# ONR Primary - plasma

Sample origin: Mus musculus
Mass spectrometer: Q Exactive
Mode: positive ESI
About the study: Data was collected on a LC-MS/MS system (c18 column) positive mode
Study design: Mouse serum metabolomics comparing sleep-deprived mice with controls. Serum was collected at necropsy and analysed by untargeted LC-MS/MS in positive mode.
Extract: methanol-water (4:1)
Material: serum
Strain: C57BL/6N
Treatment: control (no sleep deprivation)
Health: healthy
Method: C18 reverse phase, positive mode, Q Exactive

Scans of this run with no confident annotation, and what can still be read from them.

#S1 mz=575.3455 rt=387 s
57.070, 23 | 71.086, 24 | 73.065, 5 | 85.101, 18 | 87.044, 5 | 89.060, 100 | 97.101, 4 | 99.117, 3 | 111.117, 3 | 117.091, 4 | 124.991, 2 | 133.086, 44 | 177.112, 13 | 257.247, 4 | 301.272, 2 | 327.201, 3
Fragments: 89.060 C4H9O2+, 85.101 C6H13+, 71.086 C5H11+, 57.070 C4H9+. [M+H]+ of C26H54O11S; probably CCCCCCCCCCCCOCCOCCOCCOCCOCCOCCOCCOS(=O)(=O)O or a near isomer. Estimated probability 0.71.
Possible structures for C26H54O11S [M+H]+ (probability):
CCCCCCCCCCCCOCCOCCOCCOCCOCCOCCOCCOS(=O)(=O)O: 0.71
not listed: 0.29

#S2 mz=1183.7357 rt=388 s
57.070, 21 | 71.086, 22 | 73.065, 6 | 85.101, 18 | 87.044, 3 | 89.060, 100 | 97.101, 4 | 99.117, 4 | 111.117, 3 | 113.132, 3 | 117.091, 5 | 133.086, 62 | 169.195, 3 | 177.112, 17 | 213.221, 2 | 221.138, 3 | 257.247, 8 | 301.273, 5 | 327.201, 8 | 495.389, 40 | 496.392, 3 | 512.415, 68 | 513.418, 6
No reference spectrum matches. No confident formula. Small ions: 89.060 C4H9O2+, 71.086 C5H11+, 57.070 C4H9+. Often a marker: 89.060 (polyethylene glycol unit); isomers are possible.

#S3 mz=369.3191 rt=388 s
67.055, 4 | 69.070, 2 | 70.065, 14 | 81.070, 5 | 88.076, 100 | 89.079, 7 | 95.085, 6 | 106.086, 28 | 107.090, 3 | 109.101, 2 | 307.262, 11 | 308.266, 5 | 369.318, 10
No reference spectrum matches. No confident formula. Small ions: 106.086 C4H12NO2+, 88.076 C4H10NO+, 70.065 C4H8N+.

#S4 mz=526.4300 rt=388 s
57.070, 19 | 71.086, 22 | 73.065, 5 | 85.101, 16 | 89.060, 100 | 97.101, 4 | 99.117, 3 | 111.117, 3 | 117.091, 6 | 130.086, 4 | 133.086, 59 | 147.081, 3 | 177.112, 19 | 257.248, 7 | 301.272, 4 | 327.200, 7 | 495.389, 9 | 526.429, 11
Fragment formulas: 85.101 C6H13+, 71.086 C5H11+, 57.070 C4H9+. [M+NH4]+ of C27H56O8; a weak lead is CCCCCCCCCCCCCOCCOCCOCCOCCOCCOCCOCCO or something close to it. Likely class: Organooxygen compounds. Estimated probability 0.68.
Possible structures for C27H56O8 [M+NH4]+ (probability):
CCCCCCCCCCCCCOCCOCCOCCOCCOCCOCCOCCO: 0.68
CC(C)CCCCCCCCCCOCCOCCOCCOCCOCCOCCOCCO: 0.04
not listed: 0.28

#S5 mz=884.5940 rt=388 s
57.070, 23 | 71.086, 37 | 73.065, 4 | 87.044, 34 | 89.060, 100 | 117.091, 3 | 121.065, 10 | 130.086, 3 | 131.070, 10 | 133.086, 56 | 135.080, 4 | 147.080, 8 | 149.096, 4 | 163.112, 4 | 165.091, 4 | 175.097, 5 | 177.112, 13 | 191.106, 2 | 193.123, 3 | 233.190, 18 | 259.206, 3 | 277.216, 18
Peaks explained: 277.216 C18H29O2+, 233.190 C16H25O+, 89.060 C4H9O2+, 87.044 C4H7O2+, 71.086 C5H11+, 57.070 C4H9+. [M+NH4]+ of C44H82O16; best candidate, uncertain: CC(C)(C)CC(C)(C)c1ccc(OCCOCCOCCOCCOCCOCCOCCOCCOCCOCCOCCOCCOCCOCCOCCO)cc1. Estimated probability 0.55.
Possible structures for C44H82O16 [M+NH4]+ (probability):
CC(C)(C)CC(C)(C)c1ccc(OCCOCCOCCOCCOCCOCCOCCOCCOCCOCCOCCOCCOCCOCCOCCO)cc1: 0.55
not listed: 0.45

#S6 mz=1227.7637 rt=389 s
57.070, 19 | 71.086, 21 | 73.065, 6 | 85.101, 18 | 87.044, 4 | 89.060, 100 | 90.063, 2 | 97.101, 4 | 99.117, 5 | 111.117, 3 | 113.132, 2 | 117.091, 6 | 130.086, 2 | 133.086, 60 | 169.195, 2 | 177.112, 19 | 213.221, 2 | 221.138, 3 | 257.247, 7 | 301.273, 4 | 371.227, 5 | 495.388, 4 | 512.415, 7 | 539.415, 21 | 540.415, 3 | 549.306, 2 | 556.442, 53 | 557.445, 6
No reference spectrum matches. No confident formula. Small ions: 89.060 C4H9O2+, 71.086 C5H11+, 57.070 C4H9+. Often a marker: 89.060 (polyethylene glycol unit); isomers are possible.

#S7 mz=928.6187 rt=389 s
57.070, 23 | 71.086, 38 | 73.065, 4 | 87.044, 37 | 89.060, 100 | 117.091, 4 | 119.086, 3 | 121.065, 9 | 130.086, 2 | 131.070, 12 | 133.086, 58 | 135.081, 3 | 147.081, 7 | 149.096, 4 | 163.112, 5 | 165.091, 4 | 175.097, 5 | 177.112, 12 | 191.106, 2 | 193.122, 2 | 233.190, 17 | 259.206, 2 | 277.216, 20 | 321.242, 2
Fragments: 277.216 C18H29O2+, 233.190 C16H25O+, 89.060 C4H9O2+, 87.044 C4H7O2+, 71.086 C5H11+, 57.070 C4H9+. [M+NH4]+ of C46H86O17; a weak lead is CC(C)(C)CC(C)(C)c1ccc(OCCOCCOCCOCCOCCOCCOCCOCCOCCOCCOCCOCCOCCOCCOCCOCCO)cc1 or something close to it. Estimated probability 0.50.
Possible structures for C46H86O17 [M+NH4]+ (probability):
CC(C)(C)CC(C)(C)c1ccc(OCCOCCOCCOCCOCCOCCOCCOCCOCCOCCOCCOCCOCCOCCOCCOCCO)cc1: 0.32
CCCCCCCCc1ccc(OCCOCCOCCOCCOCCOCCOCCOCCOCCOCCOCCOCCOCCOCCOCCOCCO)cc1: 0.14
not listed: 0.54

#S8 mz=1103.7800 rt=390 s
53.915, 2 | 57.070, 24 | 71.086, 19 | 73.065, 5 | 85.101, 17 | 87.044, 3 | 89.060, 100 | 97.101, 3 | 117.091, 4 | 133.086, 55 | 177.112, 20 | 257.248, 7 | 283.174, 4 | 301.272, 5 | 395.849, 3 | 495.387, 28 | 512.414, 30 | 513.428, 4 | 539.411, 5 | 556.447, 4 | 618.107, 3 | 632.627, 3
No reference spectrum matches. No confident formula. Small ions: 89.060 C4H9O2+, 71.086 C5H11+, 57.070 C4H9+. Often a marker: 89.060 (polyethylene glycol unit); isomers are possible.

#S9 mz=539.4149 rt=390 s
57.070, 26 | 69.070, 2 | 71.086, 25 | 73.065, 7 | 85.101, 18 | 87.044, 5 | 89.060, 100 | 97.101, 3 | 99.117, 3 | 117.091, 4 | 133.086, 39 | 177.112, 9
Peaks explained: 89.060 C4H9O2+, 57.070 C4H9+. [M+H]+ of C28H58O9; probably Octaethylene glycol monododecyl ether, CCCCCCCCCCCCOCCOCCOCCOCCOCCOCCOCCOCCO or a near isomer. Likely class: Organooxygen compounds. Estimated probability 0.72.
Possible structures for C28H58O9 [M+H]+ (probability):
Octaethylene glycol monododecyl ether, CCCCCCCCCCCCOCCOCCOCCOCCOCCOCCOCCOCCO: 0.72
not listed: 0.28

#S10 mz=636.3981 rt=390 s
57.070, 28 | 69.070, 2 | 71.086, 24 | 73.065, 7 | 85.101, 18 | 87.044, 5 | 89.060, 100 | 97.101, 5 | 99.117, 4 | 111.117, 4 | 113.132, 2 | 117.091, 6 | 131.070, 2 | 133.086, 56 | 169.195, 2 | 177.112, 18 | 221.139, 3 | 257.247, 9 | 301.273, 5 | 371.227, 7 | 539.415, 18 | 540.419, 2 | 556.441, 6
Peaks explained: 89.060 C4H9O2+, 71.086 C5H11+, 57.070 C4H9+. C28H62NO12S+; most likely C28H58O12S as [M+NH4]+. No structure assigned. Estimated probability 0.82.
Possible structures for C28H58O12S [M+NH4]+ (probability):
CCCCCCCCCCCCOCCOCCOCCOCCOCCOCCOCCOCCOS(=O)(=O)O: 0.50
not listed: 0.50

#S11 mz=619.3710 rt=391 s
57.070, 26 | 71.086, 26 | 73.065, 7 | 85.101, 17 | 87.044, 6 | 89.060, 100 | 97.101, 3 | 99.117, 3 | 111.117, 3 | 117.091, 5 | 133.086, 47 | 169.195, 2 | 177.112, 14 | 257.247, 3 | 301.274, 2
Assigned ions: 89.060 C4H9O2+, 57.070 C4H9+. [M+H]+ of C28H58O12S; a weak lead is CCCCCCCCCCCCOCCOCCOCCOCCOCCOCCOCCOCCOS(=O)(=O)O or something close to it. Estimated probability 0.56.
Possible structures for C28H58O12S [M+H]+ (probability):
CCCCCCCCCCCCOCCOCCOCCOCCOCCOCCOCCOCCOS(=O)(=O)O: 0.56
not listed: 0.44

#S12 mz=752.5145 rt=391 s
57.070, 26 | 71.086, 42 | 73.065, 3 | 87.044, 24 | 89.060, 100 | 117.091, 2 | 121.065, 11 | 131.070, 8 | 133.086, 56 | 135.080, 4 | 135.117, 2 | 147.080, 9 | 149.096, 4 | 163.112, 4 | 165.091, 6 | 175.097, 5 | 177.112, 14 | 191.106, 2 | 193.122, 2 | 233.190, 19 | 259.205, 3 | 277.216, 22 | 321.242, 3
Peaks explained: 89.060 C4H9O2+, 71.086 C5H11+. Likely CC(C)(C)CC(C)(C)c1ccc(OCCOCCOCCOCCOCCOCCOCCOCCOCCOCCOCCOCCO)cc1 (C38H70O13, [M+NH4]+). Likely class: Benzene and substituted derivatives. Estimated probability 0.74.
Possible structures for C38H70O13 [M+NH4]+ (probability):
CC(C)(C)CC(C)(C)c1ccc(OCCOCCOCCOCCOCCOCCOCCOCCOCCOCCOCCOCCO)cc1: 0.74
CCCCCCCCc1ccc(OCCOCCOCCOCCOCCOCCOCCOCCOCCOCCOCCOCCO)cc1: 0.04
not listed: 0.22

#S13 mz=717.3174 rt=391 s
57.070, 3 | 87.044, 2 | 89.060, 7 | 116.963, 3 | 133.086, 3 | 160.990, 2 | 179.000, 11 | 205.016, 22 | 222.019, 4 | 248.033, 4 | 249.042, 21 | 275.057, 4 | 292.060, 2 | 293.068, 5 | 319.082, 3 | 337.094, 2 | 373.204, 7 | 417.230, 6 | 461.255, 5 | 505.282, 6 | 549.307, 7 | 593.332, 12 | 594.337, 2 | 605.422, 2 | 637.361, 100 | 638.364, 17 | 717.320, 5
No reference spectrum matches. No confident formula. Losses from the precursor: SO3 to 637.361. Small ions: 89.060 C4H9O2+.

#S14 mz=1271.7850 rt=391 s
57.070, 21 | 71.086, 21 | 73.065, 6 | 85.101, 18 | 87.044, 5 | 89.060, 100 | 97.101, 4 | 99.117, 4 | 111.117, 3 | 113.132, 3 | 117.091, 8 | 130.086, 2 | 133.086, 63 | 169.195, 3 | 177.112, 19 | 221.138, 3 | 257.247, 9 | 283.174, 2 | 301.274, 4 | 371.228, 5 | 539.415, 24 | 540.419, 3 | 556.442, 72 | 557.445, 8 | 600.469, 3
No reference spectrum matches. No confident formula. Small ions: 89.060 C4H9O2+, 71.086 C5H11+, 57.070 C4H9+. Often a marker: 89.060 (polyethylene glycol unit); isomers are possible.

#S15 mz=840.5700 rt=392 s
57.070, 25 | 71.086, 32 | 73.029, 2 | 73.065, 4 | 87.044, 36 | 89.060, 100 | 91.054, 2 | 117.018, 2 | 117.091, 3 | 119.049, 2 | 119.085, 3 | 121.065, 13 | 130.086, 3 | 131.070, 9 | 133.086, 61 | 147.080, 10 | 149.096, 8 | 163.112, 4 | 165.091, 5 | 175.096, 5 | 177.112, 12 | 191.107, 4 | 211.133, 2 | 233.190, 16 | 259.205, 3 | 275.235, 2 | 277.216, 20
Fragment formulas: 89.060 C4H9O2+, 87.044 C4H7O2+. C42H82NO15+; most likely C42H78O15 as [M+NH4]+. No structure assigned. Estimated probability 0.72.
Possible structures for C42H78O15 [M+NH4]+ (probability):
Triton X-100.14, CC(C)(C)CC(C)(C)c1ccc(OCCOCCOCCOCCOCCOCCOCCOCCOCCOCCOCCOCCOCCOCCO)cc1: 0.30
CCCCCCCCc1ccc(OCCOCCOCCOCCOCCOCCOCCOCCOCCOCCOCCOCCOCCOCCO)cc1: 0.15
not listed: 0.55

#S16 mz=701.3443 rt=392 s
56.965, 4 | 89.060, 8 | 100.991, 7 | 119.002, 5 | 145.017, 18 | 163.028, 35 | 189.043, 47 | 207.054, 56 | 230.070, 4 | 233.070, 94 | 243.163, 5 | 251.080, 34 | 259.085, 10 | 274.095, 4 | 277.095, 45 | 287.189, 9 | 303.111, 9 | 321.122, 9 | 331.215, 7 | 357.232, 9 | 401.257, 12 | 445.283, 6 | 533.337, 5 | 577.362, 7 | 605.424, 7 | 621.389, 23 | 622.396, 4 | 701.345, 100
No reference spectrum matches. No confident formula. Losses from the precursor: SO3 to 621.389. Small ions: 89.060 C4H9O2+.

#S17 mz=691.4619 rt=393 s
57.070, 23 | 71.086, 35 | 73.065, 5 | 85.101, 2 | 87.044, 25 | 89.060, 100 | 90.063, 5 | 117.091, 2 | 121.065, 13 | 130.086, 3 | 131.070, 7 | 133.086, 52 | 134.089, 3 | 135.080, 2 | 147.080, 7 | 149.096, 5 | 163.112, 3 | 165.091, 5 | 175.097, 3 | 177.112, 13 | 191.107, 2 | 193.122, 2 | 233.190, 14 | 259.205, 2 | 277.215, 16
Peaks explained: 89.060 C4H9O2+, 87.044 C4H7O2+, 71.086 C5H11+. [M+H]+ of C36H66O12; best candidate, uncertain: Octoxynol-11, CC(C)(C)CC(C)(C)c1ccc(OCCOCCOCCOCCOCCOCCOCCOCCOCCOCCOCCO)cc1. Likely class: Benzene and substituted derivatives. Estimated probability 0.52.
Possible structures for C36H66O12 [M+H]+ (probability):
Octoxynol-11, CC(C)(C)CC(C)(C)c1ccc(OCCOCCOCCOCCOCCOCCOCCOCCOCCOCCOCCO)cc1: 0.52
CCCCCCCCc1ccc(OCCOCCOCCOCCOCCOCCOCCOCCOCCOCCOCCO)cc1: 0.05
not listed: 0.43

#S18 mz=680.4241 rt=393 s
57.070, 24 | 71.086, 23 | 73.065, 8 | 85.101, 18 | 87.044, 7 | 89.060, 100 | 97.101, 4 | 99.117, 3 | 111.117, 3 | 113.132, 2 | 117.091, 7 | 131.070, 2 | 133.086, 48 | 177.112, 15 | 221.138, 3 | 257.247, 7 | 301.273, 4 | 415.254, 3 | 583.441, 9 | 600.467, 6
Fragments: 583.441 C30H63O10+, 177.112 C8H17O4+, 89.060 C4H9O2+, 85.101 C6H13+, 71.086 C5H11+, 57.070 C4H9+. [M+NH4]+ of C30H62O13S; a weak lead is CCCCCCCCCCCCOCCOCCOCCOCCOCCOCCOCCOCCOCCOS(=O)(=O)O or something close to it. Estimated probability 0.56.
Possible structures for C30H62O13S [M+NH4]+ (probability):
CCCCCCCCCCCCOCCOCCOCCOCCOCCOCCOCCOCCOCCOS(=O)(=O)O: 0.56
not listed: 0.44

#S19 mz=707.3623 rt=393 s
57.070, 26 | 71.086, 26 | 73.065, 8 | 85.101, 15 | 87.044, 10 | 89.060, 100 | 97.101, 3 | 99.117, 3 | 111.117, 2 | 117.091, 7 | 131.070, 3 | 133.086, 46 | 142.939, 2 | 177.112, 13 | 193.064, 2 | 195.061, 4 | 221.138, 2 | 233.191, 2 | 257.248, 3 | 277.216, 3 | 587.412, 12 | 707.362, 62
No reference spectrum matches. Ranked ion formulas (unconfirmed): C37H55O13+, score 0.63. If right, neutral C37H54O13, [M+H]+. Under C37H55O13+: peaks explained: 89.060 C4H9O2+, 71.086 C5H11+, 57.070 C4H9+.
